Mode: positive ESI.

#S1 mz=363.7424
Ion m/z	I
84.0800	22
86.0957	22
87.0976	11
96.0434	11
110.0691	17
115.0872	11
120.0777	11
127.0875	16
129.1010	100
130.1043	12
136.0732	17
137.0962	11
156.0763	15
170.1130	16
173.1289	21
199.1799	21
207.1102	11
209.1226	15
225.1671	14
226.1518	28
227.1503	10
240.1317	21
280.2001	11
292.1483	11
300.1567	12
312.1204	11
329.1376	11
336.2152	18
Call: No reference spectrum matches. No confident formula. By mass alone: 86.0957 C5H12N+, 84.0800 C5H10N+. Possible markers: 86.0957 (leucine or isoleucine immonium), 84.0800 (lysine or pipecolate immonium). RT = 3.6 min

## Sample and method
Organism or sample type: Homo sapiens
Instrument: maXis
Study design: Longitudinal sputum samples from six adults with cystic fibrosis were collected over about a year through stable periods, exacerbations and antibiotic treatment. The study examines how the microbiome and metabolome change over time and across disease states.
Extract: ethyl acetate and methanol
Material: sputum
Clinical group: cystic fibrosis
Method: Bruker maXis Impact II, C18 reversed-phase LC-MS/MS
Project: Longitudinal CF Sputum Samples
